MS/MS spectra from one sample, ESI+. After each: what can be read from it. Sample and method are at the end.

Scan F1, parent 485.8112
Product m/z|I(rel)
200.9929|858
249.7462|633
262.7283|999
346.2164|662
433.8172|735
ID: Likely inorganic or metal-containing ion. The spectrum may be mixed. Retention time: 72 s. Collision energy 23.

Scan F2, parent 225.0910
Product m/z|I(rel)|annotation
84.0637|47|
91.0328|46|
147.0443|72|C9H7O2+ (C6H6 lost)
165.0701|107|C13H9+ (C2H4O2 lost)
165.0908|112|
177.0362|53|
179.1429|63|
197.0961|382|C14H13O+ (CO lost)
202.0894|93|
225.0910|999|C15H13O2+ (precursor)
ID: Best ion formula, uncertain: C15H13O2+. The spectrum may be mixed. Retention time: 145 s. Collision energy 23.
Possible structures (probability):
2-phenyl-2,3-dihydro-1-benzofuran-5-carbaldehyde, O=Cc1ccc2c(c1)CC(c1ccccc1)O2 as [M+H]+, p=20%
Fenoprofen, CC(C(=O)O)c1cccc(Oc2ccccc2)c1 as [M+H-H2O]+, p=16%
6-methyl-5-phenyl-3H-1-benzofuran-2-one, Cc1cc2c(cc1-c1ccccc1)CC(=O)O2 as [M+H]+, p=6%
none of these, p=58%

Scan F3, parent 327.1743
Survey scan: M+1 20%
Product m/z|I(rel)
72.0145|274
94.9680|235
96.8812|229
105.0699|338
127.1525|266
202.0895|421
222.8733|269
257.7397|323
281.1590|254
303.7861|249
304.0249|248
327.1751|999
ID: Best ion formula, uncertain: C24H23O+. Possibly formed in the source. Retention time: 184 s. Collision energy 23.

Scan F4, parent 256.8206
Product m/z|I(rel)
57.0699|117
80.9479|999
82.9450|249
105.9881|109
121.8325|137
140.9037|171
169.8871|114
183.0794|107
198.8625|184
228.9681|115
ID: Likely inorganic or metal-containing ion. The spectrum may be mixed. Retention time: 85 s. Collision energy 23.

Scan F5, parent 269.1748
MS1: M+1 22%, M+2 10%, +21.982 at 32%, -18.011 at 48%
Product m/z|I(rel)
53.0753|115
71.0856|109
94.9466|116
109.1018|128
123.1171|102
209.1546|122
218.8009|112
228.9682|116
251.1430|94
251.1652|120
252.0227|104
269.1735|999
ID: Best ion formula, uncertain: C15H25O4+. Retention time: 119 s. Collision energy 23.

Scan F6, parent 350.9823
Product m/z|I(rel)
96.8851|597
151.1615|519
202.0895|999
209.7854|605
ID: Likely inorganic or metal-containing ion. This scan alone may not settle the call. Retention time: 112 s. Collision energy 23.

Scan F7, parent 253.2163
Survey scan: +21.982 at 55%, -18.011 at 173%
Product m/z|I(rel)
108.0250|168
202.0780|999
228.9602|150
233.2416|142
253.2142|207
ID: Best ion formula, uncertain: C16H29O2+. This ion alone may not settle the call. Retention time: 219 s. Collision energy 23.

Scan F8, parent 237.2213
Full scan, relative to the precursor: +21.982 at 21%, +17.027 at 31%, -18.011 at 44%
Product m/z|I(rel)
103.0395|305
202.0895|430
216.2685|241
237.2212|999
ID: Best ion formula, uncertain: C16H29O+. Retention time: 229 s. Collision energy 23.

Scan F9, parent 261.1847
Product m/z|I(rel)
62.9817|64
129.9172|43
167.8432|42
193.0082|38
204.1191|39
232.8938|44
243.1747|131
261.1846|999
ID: Best ion formula, uncertain: C17H25O2+. The spectrum may be mixed. Retention time: 127 s. Collision energy 23.

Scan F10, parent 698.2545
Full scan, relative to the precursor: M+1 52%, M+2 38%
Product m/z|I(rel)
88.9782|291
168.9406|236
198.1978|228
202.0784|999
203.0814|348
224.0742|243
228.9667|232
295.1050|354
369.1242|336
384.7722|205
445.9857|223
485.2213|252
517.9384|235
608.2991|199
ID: Ranked ion formulas (unconfirmed): C30H46NNaO14P+ (score 0.21, explains 77%). Retention time: 47 s. Collision energy 23.

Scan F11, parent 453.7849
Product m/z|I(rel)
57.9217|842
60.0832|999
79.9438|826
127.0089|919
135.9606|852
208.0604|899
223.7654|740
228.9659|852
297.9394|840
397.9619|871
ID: Likely inorganic or metal-containing ion. The spectrum may be mixed. Retention time: 72 s. Collision energy 23.

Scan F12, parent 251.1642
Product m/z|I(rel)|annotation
87.0966|140|
97.1158|158|
131.0857|601|C10H11+
135.0807|251|C9H11O+
214.0232|133|
220.7689|136|
233.1320|225|
251.1638|999|C15H23O3+ (precursor)
ID: Best ion formula, uncertain: C15H23O3+. The spectrum may be mixed. Retention time: 210 s. Collision energy 23.

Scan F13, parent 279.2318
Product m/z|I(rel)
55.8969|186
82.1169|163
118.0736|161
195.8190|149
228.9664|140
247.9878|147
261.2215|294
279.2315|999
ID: Best ion formula, uncertain: C18H31O2+. The spectrum may be mixed. Retention time: 176 s. Collision energy 23.

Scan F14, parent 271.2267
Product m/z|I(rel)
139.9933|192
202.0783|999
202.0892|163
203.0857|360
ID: Best ion formula, uncertain: C16H31O3+. This ion alone may not settle the call. The spectrum may be mixed. Retention time: 187 s. Collision energy 23.

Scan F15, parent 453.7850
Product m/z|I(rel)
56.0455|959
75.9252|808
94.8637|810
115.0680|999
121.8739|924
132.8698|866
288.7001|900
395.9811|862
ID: Likely inorganic or metal-containing ion. Retention time: 198 s. Collision energy 23.

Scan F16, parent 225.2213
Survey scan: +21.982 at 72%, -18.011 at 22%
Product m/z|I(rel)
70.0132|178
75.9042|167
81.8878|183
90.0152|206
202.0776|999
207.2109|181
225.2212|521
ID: Best ion formula, uncertain: C15H29O+. This scan alone may not settle the call. Retention time: 186 s. Collision energy 23.

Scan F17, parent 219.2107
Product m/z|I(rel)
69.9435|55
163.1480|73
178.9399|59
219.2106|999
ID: Best ion formula, uncertain: C16H27+. The spectrum may be mixed. Retention time: 175 s. Collision energy 23.

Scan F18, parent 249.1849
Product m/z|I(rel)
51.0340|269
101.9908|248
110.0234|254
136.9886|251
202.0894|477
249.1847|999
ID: Best ion formula, uncertain: C16H25O2+. Some main peaks are unassigned, so the spectrum may be mixed. Retention time: 75 s. Collision energy 23.

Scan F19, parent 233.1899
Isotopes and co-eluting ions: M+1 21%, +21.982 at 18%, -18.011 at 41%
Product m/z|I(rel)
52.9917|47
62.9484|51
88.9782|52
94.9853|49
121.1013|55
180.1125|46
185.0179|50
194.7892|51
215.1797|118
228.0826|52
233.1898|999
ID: Best ion formula, uncertain: C16H25O+. Retention time: 161 s. Collision energy 23.

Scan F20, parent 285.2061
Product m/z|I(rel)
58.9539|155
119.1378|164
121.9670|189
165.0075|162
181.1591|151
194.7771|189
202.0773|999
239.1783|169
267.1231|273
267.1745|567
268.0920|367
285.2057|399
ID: Best ion formula, uncertain: C16H29O4+. This ion alone may not settle the call. The spectrum may be mixed. Retention time: 140 s. Collision energy 23.

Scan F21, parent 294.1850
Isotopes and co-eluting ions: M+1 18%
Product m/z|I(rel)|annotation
80.9097|35|
176.1077|40|C11H14NO+
294.1852|999|C20H24NO+ (precursor)
ID: Best ion formula, uncertain: C20H24NO+. This scan alone may not settle the call. Retention time: 144 s. Collision energy 23.
Possible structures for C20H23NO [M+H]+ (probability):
E-10-Hydroxyamitriptyline, CN(C)CCC=C1c2ccccc2CC(O)c2ccccc21, p=14%
Quifenadine, OC(c1ccccc1)(c1ccccc1)C1CN2CCC1CC2, p=3%
none of these, p=83%

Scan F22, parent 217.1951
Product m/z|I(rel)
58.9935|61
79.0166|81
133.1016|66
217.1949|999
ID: Best ion formula, uncertain: C16H25+. This ion alone may not settle the call. Retention time: 177 s. Collision energy 23.

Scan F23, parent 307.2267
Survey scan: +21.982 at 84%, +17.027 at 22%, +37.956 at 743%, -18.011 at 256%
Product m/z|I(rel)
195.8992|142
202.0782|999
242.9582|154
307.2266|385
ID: Best ion formula, uncertain: C19H31O3+. Some main peaks are unassigned, so the spectrum may be mixed. Retention time: 187 s. Collision energy 23.

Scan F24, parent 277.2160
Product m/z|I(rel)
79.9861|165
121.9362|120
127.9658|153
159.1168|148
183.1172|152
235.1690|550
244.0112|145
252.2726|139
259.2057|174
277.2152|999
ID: Ion C18H29O2+, likely [M+H]+ of C18H28O2; structure open. The spectrum may be mixed. Retention time: 177 s. Collision energy 23.

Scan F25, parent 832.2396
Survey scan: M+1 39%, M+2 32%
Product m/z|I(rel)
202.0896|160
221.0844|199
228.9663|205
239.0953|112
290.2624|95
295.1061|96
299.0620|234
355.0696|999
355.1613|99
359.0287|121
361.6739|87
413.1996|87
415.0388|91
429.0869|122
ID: Likely siloxane background ion. Retention time: 123 s. Collision energy 23.

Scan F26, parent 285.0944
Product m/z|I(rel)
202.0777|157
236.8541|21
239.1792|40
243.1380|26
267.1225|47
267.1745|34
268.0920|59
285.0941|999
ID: Ranked ion formulas (unconfirmed): C17H17O2S+ (score 0.38, explains 41%). The spectrum may be mixed. Retention time: 139 s. Collision energy 23.

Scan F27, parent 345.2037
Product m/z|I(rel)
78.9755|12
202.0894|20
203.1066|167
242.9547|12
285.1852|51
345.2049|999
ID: Ranked ion formulas (unconfirmed): C19H30NaO4+ (score 0.09, explains 64%). The spectrum may be mixed. Retention time: 122 s. Collision energy 23.

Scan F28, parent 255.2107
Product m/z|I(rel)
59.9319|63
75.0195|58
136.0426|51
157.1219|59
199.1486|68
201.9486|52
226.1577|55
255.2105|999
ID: Best ion formula, uncertain: C19H27+. This ion alone may not settle the call. The spectrum may be mixed. Retention time: 215 s. Collision energy 23.

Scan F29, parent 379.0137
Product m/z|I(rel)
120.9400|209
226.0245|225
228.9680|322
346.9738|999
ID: Likely inorganic or metal-containing ion. Retention time: 112 s. Collision energy 23.

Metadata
Source: Homo sapiens
MS platform: Thermo Orbitrap Exploris 240
Preparation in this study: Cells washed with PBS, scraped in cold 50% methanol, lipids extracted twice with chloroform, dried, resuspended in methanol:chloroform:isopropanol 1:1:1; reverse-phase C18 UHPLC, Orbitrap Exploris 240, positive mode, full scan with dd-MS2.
This injection: material: cultured fibroblast cells; time: 48 hours post infection; treatment: HCMV infection (TB40/E-GFP); strain: HFF-hTERT fibroblasts
Study: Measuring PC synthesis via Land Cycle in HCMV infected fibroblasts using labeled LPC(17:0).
